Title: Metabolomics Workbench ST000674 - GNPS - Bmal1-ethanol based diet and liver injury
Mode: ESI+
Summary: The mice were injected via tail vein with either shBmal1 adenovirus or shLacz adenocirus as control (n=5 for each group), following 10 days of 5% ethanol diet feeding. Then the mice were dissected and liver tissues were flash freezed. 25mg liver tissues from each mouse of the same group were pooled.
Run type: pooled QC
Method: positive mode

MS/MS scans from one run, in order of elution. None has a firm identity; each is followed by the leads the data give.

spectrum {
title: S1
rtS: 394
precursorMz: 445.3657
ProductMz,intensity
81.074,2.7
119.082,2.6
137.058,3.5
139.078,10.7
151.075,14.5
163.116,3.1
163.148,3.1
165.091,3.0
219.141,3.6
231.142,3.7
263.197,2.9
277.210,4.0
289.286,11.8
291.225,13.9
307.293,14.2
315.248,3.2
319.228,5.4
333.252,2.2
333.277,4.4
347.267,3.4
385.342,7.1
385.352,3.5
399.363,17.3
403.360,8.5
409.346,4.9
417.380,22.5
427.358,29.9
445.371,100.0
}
Composition C29H49O3+; not identified further. A better scan would help confirm this.

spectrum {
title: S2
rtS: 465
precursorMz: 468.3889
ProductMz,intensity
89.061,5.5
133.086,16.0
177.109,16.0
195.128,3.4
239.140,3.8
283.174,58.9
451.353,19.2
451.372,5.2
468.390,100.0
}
[M+NH4]+ of C24H50O7; a weak lead is Hexaethylene glycol monododecyl ether, CCCCCCCCCCCCOCCOCCOCCOCCOCCOCCO or something close to it. Class: Organooxygen compounds.
Chance of each structure for C24H50O7 [M+NH4]+: Hexaethylene glycol monododecyl ether, CCCCCCCCCCCCOCCOCCOCCOCCOCCOCCO, p=0.26 | CCCCCCCCCCC(C)OCCOCCOCCOCCOCCOCCO (in silico), p=0.04 | CCCCCCCC(CCCC)OCCOCCOCCOCCOCCOCCO, p=0.03 | none of these, p=0.67
Assigned peaks: m/z 468.390 precursor | m/z 283.174 C12H27O7+

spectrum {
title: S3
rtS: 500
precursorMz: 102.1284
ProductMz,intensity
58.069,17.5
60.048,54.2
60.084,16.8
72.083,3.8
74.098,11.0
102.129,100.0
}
Ion formula probably C6H16N+. May be an in-source fragment.

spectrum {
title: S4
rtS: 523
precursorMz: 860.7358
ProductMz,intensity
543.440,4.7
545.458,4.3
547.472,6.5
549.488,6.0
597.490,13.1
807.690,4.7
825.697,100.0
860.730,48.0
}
C53H98NO7+; most likely C53H94O7 as [M+NH4]+. No structure assigned. Class: Glycerolipids.
Assigned peaks: m/z 860.730 precursor | m/z 825.697 C53H93O6+ loss of H2O + NH3 | m/z 807.690 C53H91O5+ loss of 2 H2O + NH3 | m/z 549.488 C35H65O4+ | m/z 547.472 C35H63O4+ | m/z 545.458 C35H61O4+ | m/z 543.440 C35H59O4+

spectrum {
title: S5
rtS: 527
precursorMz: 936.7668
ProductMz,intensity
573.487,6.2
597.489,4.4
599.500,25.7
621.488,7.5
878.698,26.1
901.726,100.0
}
Ion formula probably C59H102NO7+.
Assigned peaks: m/z 901.726 C59H97O6+ loss of H2O + NH3 | m/z 878.698 C56H94O7+• | m/z 621.488 C41H65O4+ | m/z 597.489 C39H65O4+ | m/z 573.487 C37H65O4+

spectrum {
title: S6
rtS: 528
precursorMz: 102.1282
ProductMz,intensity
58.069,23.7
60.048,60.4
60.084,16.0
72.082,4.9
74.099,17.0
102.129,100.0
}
Ion formula probably C6H16N+. Some main peaks are unassigned, so the spectrum may be mixed.

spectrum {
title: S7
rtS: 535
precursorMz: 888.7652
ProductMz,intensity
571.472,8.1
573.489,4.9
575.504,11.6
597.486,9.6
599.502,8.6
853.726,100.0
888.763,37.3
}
C55H102NO7+; most likely C55H98O7 as [M+NH4]+. No structure assigned. Class: Glycerolipids.
Assigned peaks: m/z 888.763 precursor | m/z 853.726 C55H97O6+ loss of H2O + NH3 | m/z 599.502 C39H67O4+ | m/z 575.504 C37H67O4+ | m/z 573.489 C37H65O4+ | m/z 571.472 C37H63O4+

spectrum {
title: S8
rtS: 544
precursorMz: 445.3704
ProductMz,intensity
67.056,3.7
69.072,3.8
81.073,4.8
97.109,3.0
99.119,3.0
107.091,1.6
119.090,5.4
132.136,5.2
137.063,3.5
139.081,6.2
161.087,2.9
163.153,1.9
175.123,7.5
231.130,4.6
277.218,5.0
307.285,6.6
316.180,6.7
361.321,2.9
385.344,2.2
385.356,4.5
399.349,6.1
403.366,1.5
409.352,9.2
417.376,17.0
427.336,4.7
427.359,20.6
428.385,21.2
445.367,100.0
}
Ion formula probably C29H49O3+. This spectrum alone may not be enough to confirm it.

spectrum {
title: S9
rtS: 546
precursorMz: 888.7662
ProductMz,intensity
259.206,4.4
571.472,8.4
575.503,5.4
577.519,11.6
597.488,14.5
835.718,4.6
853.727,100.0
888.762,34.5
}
C55H102NO7+; most likely C55H98O7 as [M+NH4]+. No structure assigned. Class: Glycerolipids.
Assigned peaks: m/z 888.762 precursor | m/z 853.727 C55H97O6+ loss of H2O + NH3 | m/z 835.718 C55H95O5+ loss of 2 H2O + NH3 | m/z 577.519 C37H69O4+ | m/z 575.503 C37H67O4+ | m/z 571.472 C37H63O4+ | m/z 259.206 C18H27O+

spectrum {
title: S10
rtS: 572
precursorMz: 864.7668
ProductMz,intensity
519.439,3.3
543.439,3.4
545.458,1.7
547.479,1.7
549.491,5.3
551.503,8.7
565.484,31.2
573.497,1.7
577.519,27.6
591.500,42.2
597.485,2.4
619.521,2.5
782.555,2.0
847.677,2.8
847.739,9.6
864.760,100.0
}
Ion formula probably C53H102NO7+.
Assigned peaks: m/z 864.760 precursor | m/z 847.739 C53H99O7+ loss of NH3 | m/z 591.500 C37H67O5+ | m/z 577.519 C37H69O4+ | m/z 565.484 C35H65O5+ | m/z 551.503 C35H67O4+ | m/z 549.491 C35H65O4+ | m/z 519.439 C33H59O4+

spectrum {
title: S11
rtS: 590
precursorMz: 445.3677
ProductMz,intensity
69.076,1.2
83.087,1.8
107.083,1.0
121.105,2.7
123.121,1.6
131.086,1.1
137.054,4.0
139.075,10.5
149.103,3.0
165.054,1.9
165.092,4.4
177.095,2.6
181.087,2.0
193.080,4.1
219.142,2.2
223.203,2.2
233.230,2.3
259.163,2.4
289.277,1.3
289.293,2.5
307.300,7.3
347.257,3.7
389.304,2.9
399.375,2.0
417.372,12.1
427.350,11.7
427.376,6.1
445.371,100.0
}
Ion formula probably C29H49O3+. A better scan would help confirm this.

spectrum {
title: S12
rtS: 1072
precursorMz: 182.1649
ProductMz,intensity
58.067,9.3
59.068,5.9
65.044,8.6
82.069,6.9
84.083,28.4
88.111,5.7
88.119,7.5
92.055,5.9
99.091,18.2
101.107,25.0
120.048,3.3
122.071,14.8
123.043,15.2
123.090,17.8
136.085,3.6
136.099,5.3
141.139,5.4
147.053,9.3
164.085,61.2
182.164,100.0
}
Ion formula probably C10H20N3+. This spectrum alone may not be enough to confirm it.

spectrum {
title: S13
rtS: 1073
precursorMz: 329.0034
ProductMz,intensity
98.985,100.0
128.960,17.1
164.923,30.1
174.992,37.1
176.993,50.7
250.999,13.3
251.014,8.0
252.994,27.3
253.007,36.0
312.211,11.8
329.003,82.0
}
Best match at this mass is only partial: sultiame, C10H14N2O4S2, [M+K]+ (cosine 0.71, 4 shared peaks). No confident formula.

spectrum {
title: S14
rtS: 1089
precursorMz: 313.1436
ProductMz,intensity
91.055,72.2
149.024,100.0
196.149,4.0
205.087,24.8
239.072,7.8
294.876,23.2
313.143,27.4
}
[M+H]+ of C19H20O4; probably Benzyl butyl phthalate, CCCCOC(=O)c1ccccc1C(=O)OCc1ccccc1 or a near isomer. Class: Benzene and substituted derivatives.
Chance of each structure for C19H20O4 [M+H]+: Benzyl butyl phthalate, CCCCOC(=O)c1ccccc1C(=O)OCc1ccccc1, p=0.44 | none of these, p=0.56
Assigned peaks: m/z 313.143 precursor | m/z 239.072 C15H11O3+ loss of C4H10O | m/z 205.087 C12H13O3+ | m/z 149.024 C8H5O3+ | m/z 91.055 C7H7+

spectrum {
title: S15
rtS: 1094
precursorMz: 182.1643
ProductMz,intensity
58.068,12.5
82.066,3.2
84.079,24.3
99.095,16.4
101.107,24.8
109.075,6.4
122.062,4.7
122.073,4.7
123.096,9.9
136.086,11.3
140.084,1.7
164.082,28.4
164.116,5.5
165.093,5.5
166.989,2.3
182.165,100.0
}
Ion formula probably C10H20N3+. This spectrum alone may not be enough to confirm it.

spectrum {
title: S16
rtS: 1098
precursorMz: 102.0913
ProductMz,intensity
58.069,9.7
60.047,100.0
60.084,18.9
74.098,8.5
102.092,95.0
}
Ion formula probably C5H12NO+.

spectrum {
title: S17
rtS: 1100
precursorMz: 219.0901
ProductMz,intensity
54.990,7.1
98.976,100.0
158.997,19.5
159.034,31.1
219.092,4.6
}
Likely metal adduct ion.

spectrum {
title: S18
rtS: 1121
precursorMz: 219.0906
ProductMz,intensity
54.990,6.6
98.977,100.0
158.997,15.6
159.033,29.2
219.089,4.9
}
Likely metal adduct ion.

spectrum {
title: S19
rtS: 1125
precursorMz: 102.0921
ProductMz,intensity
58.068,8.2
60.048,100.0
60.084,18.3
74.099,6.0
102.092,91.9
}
Ion formula probably C5H12NO+.

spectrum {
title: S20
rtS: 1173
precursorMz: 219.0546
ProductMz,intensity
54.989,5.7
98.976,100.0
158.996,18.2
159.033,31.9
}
Likely metal adduct ion.
